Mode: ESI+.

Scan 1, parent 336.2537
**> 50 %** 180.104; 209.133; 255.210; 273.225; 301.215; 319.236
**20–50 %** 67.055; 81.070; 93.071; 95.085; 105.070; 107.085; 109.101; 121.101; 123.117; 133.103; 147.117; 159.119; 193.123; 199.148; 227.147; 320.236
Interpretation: Ion C20H34NO3+, likely [M+NH4]+ of C20H30O3; structure open. It comes off at 270 s.

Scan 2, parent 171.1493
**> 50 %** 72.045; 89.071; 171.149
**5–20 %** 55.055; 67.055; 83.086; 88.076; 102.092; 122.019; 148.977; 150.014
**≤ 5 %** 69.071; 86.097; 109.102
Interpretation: Tentatively 3-Cyclohexyl-1,1-dimethylurea, CN(C)C(=O)NC1CCCCC1 (C9H18N2O, [M+H]+). Confidence 0.62. It comes off at 270 s.
Peak formulas, by exact mass: 171.149 C9H19N2O+ (precursor); 109.102 C8H13+ (CH6N2O lost); 102.092 C5H12NO+ (C4H7N lost); 89.071 C3H9N2O+ (C6H10 lost); 88.076 C4H10NO+ (C5H9N lost); 83.086 C6H11+ (C3H8N2O lost); 72.045 C3H6NO+ (C6H13N lost); 69.071 C5H9+ (C4H10N2O lost); 67.055 C5H7+ (C4H12N2O lost); 55.055 C4H7+ (C5H12N2O lost)
Possible structures for C9H18N2O [M+H]+ (probability): 0.62 3-Cyclohexyl-1,1-dimethylurea, CN(C)C(=O)NC1CCCCC1; 0.38 other

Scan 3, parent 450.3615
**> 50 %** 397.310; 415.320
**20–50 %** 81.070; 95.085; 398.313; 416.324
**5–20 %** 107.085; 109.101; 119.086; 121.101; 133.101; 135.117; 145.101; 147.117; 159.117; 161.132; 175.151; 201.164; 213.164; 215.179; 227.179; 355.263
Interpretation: Ion C27H48NO4+, likely [M+NH4]+ of C27H44O4; structure open. Likely class: Steroids and steroid derivatives. Confidence 0.88. It comes off at 268 s.
Peak formulas, by exact mass: 415.320 C27H43O3+ (H2O + NH3 lost); 397.310 C27H41O2+ (2 H2O + NH3 lost); 355.263 C24H35O2+ (C3H13NO2 lost); 227.179 C17H23+; 215.179 C16H23+; 213.164 C16H21+; 201.164 C15H21+; 161.132 C12H17+; 159.117 C12H15+; 147.117 C11H15+; 145.101 C11H13+; 135.117 C10H15+; 133.101 C10H13+; 121.101 C9H13+; 119.086 C9H11+; 109.101 C8H13+; 107.085 C8H11+; 95.085 C7H11+; 81.070 C6H9+
Possible structures for C27H44O4 [M+NH4]+ (probability): 0.17 3beta,7alpha-Dihydroxy-5-cholestenoate, CC(CCCC(C)C1CCC2C3C(O)C=C4CC(O)CCC4(C)C3CCC12C)C(=O)O; 0.03 CC(CCCC(C)C1CCC2C3=CCC4CC(O)CCC4(C)C3CC(O)C21C)C(=O)O (in silico); 0.80 other

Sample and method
Organism: Mus musculus
Instrument: Q-Exactive
Preparation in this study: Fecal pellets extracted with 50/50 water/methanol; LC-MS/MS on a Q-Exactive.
This injection: latitude and longitude as deposited: 32.84 N, 117.26 W; medium: high-fat diet; extract: 50/50 water/methanol; treatment: intermittent hypoxia (IHH); dose: 4 weeks; time: collection 5; setting: In chamber; cage: 9; genotype: LDLR knockout; material: feces
Study: Mouse Fecal Metabolites
